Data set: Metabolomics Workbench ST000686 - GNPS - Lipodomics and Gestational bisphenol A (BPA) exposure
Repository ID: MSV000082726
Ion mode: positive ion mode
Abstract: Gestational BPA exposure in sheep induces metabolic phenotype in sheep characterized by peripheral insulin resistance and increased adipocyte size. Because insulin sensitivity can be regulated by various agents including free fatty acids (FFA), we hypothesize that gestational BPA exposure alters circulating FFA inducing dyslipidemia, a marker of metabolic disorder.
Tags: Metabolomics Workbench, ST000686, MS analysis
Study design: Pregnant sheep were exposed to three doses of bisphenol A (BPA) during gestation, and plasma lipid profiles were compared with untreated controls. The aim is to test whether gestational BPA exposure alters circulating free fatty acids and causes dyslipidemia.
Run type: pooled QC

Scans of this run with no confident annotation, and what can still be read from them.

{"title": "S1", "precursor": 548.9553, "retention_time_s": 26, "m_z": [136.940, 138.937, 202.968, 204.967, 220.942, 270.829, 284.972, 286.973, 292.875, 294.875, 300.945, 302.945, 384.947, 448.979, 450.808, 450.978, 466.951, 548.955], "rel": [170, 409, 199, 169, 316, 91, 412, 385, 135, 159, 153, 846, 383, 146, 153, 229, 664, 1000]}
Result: Reads as inorganic or metal-containing ion. Confidence 0.80.

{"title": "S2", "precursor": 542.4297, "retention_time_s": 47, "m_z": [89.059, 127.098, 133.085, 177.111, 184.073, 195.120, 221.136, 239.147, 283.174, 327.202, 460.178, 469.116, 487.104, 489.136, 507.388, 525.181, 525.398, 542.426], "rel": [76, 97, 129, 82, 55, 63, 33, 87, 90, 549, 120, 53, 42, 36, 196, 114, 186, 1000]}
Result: Precursor loses H2O + NH3 to 507.388. Low-mass fragments fit 89.059 C4H9O2+.

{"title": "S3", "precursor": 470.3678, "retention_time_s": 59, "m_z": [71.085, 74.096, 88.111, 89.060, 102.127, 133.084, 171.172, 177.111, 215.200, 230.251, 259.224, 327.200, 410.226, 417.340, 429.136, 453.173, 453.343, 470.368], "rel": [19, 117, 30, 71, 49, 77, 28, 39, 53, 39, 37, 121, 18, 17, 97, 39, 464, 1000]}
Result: Ion formula probably C23H52NO8+. Confidence 0.77.
Peaks: 470.368: C23H52NO8+ (precursor); 453.343: C23H49O8+; 327.200: C14H31O8+; 215.200: C13H27O2+; 177.111: C8H17O4+; 89.060: C4H9O2+; 71.085: C5H11+

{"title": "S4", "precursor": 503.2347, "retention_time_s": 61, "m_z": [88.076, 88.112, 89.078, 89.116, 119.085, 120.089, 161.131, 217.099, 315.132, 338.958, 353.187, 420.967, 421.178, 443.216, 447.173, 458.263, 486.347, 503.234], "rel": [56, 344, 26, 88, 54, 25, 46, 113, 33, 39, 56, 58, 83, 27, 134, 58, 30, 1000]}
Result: Precursor loses C4H8 to 447.173. Low-mass fragments fit 88.112 C5H14N+, 88.076 C4H10NO+.

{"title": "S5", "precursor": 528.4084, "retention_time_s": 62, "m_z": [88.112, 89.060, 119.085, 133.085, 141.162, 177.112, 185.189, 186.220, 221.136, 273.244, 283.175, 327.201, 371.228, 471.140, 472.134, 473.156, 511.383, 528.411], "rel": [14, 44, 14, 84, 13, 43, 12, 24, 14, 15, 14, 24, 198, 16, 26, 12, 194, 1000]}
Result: [M+NH4]+ of C26H54O9; a weak lead is CCCCCCCCCCOCCOCCOCCOCCOCCOCCOCCOCCO or something close to it. Likely class: Organooxygen compounds. Confidence 0.55.
Candidates for C26H54O9 [M+NH4]+, with the chance of each: CCCCCCCCCCOCCOCCOCCOCCOCCOCCOCCOCCO: 55%; CC(C)CCCCCCCOCCOCCOCCOCCOCCOCCOCCOCCO: 4%; CCCCCC(CCC)COCCOCCOCCOCCOCCOCCOCCOCCO: 4%; other: 37%
Peaks: 528.411: C26H58NO9+ (precursor); 511.383: C26H55O9+; 371.228: C16H35O9+; 327.201: C14H31O8+; 283.175: C12H27O7+; 273.244: C16H33O3+; 221.136: C10H21O5+; 185.189: C12H25O+; 177.112: C8H17O4+; 133.085: C6H13O3+; 119.085: C9H11+; 89.060: C4H9O2+

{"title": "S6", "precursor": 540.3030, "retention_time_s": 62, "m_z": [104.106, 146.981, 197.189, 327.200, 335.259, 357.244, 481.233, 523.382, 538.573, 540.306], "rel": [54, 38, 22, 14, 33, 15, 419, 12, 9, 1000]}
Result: C26H48NNaO7P+; most likely C26H48NO7P as [M+Na]+. No structure assigned. Likely class: Glycerophospholipids. Confidence 0.79.
Peaks: 540.306: C26H48NNaO7P+ (precursor); 481.233: C23H39NaO7P+; 197.189: C13H25O+; 146.981: C2H5NaO4P+; 104.106: C5H14NO+

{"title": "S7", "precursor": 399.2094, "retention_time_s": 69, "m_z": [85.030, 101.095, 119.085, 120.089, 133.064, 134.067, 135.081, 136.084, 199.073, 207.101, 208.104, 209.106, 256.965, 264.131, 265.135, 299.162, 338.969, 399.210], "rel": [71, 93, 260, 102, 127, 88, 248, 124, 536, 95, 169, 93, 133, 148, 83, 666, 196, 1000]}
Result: Low-mass fragments fit 85.030 C4H5O2+.

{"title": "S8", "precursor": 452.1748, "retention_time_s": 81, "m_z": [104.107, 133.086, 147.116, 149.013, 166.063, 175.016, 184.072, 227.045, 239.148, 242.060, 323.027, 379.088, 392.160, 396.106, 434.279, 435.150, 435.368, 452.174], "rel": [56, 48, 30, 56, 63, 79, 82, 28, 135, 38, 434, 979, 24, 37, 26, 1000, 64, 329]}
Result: Precursor loses NH3 to 435.150. Low-mass fragments fit 104.107 C5H14NO+.

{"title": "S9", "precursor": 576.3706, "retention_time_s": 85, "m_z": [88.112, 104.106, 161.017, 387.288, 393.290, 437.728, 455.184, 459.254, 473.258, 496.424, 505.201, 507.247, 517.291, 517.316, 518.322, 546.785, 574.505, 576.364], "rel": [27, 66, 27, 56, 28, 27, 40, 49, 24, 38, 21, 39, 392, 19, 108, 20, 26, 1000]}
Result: Low-mass fragments fit 104.106 C5H14NO+, 88.112 C5H14N+. Commonly read as 104.106 (choline), though other structures fit. Tentative formulas, best first: C36H50NO5+, score 0.27.

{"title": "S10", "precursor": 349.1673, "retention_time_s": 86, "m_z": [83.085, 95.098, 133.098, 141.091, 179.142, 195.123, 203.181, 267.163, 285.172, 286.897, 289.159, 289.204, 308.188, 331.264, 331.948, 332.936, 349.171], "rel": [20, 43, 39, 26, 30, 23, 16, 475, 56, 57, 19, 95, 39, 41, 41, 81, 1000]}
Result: Tentative formulas, best first: C20H21N4O2+, score 0.12.

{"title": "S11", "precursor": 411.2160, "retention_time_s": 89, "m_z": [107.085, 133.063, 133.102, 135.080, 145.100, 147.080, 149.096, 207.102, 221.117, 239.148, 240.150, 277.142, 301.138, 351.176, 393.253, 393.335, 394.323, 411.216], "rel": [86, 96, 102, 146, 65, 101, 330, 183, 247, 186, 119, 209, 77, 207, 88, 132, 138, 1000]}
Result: Low-mass fragments fit 133.102 C10H13+.

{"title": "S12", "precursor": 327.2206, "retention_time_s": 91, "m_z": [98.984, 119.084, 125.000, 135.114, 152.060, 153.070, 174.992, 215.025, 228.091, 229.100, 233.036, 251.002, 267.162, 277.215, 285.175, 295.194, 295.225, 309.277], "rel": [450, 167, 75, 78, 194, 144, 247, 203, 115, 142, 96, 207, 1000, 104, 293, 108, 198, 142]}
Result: Precursor loses CH4O to 295.194, C3H6 to 285.175.

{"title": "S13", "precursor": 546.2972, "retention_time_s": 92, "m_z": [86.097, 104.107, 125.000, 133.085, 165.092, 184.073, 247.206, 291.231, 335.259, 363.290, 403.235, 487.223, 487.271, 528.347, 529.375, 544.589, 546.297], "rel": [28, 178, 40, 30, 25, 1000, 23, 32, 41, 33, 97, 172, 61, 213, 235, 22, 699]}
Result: Precursor loses C3H9N to 487.223. Low-mass fragments fit 104.107 C5H14NO+. Commonly read as 104.107 (choline), though other structures fit.

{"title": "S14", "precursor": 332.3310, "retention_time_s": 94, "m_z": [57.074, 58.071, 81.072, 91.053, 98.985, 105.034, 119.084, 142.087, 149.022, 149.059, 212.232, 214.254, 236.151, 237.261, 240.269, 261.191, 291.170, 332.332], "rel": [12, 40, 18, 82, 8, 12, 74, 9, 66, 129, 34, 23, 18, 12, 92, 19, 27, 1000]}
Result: Composition C23H42N+; not identified further.

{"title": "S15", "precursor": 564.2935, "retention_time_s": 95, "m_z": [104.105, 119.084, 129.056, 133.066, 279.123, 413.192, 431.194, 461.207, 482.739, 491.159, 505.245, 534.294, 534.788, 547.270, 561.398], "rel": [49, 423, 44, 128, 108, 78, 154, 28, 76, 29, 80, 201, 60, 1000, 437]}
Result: Ion formula probably C33H42NO7+. Confidence 0.57.
Peaks: 547.270: C33H39O7+; 413.192: C24H29O6+; 279.123: C15H19O5+; 133.066: C9H9O+; 119.084: C9H11+

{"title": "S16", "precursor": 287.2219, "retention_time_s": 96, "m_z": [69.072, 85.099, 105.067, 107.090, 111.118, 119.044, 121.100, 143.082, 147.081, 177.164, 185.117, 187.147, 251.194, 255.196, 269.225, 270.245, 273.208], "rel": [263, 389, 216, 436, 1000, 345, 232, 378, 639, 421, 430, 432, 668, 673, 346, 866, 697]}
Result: Ion formula probably C16H31O4+. Confidence 0.71.
Peaks: 273.208: C15H29O4+; 255.196: C15H27O3+; 187.147: C14H19+; 185.117: C10H17O3+; 177.164: C13H21+; 147.081: C10H11O+; 121.100: C9H13+; 111.118: C8H15+

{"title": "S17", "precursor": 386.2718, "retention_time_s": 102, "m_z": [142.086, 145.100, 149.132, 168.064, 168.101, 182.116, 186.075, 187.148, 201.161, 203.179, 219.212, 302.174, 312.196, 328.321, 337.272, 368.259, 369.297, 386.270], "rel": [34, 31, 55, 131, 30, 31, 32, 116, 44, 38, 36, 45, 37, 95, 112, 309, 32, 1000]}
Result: C24H36NO3+; most likely C24H35NO3 as [M+H]+. No structure assigned. Confidence 0.89.
Candidates for C24H35NO3 [M+H]+, with the chance of each: CC=C(C)C1C(C)=CC2CCCC(C)C2C1C(O)=C1C(=O)NC(C(C)C)C1=O (in silico): 7%; CC=C(C)C1C(C)=CC2CCCC(C)C2C1C(=O)C1=C(O)C(CC)N(C)C1=O (in silico): 5%; other: 88%
Peaks: 386.270: C24H36NO3+ (precursor); 368.259: C24H34NO2+; 312.196: C20H26NO2+; 302.174: C18H24NO3+; 219.212: C16H27+; 203.179: C15H23+; 187.148: C14H19+; 182.116: C10H16NO2+; 168.101: C9H14NO2+; 168.064: C8H10NO3+; 149.132: C11H17+; 145.100: C11H13+; 142.086: C7H12NO2+

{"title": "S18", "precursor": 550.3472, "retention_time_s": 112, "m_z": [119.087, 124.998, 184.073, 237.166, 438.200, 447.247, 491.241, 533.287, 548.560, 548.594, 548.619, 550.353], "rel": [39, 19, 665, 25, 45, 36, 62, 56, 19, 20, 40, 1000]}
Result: Ion formula probably C27H53NO8P+. Confidence 0.58.
Peaks: 550.353: C27H53NO8P+ (precursor); 447.247: C22H40O7P+; 184.073: C5H15NO4P+; 119.087: C9H11+

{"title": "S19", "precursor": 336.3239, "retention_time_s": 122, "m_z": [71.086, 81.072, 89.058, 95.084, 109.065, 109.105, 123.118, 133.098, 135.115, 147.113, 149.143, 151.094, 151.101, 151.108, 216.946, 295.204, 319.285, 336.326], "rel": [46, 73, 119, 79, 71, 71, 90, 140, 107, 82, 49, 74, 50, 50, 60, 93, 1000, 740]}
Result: Low-mass fragments fit 123.118 C9H15+. Tentative formulas, best first: C22H42NO+, score 0.16.

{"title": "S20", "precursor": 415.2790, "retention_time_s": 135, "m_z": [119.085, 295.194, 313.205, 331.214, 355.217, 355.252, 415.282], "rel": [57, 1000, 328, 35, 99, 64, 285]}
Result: Ion formula probably C21H44KO5+. This ion alone may not settle the call. Much of the strong signal is not assigned to this ion.

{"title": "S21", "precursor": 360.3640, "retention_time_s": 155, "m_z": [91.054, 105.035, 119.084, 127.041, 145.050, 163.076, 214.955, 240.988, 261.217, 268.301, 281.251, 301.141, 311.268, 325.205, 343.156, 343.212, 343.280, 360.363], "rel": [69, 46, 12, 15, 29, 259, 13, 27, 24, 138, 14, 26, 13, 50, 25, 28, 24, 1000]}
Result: Composition C25H46N+; not identified further.

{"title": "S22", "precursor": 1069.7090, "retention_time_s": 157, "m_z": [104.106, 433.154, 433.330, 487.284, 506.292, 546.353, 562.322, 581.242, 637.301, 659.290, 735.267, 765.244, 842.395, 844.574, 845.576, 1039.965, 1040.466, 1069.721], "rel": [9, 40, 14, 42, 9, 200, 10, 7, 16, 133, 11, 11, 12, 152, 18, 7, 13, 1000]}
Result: Composition C52H108N2NaO14P2+; not identified further. This ion alone may not settle the call.

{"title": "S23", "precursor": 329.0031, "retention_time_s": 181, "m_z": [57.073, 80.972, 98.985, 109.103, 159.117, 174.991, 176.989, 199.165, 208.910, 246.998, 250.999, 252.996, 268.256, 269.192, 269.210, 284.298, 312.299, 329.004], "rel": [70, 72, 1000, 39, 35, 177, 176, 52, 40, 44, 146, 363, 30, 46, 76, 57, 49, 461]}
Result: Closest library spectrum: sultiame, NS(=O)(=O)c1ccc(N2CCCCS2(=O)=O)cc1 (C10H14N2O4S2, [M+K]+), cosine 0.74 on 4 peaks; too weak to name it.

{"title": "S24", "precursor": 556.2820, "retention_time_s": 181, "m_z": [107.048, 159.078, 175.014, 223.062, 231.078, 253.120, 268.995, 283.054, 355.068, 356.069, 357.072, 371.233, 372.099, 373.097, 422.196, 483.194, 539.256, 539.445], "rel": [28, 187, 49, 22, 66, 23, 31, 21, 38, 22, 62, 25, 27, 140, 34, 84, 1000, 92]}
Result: Precursor loses NH3 to 539.256. Tentative formulas, best first: C33H38N3O5+, score 0.24.

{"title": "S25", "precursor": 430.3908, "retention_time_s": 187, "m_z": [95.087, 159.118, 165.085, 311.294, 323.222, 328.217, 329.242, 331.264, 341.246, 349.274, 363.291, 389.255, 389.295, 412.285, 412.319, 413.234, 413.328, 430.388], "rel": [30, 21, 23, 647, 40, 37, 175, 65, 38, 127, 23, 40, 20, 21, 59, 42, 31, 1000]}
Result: Ion formula probably C25H52NO4+. Confidence 0.56.
Peaks: 430.388: C25H52NO4+ (precursor); 311.294: C20H39O2+
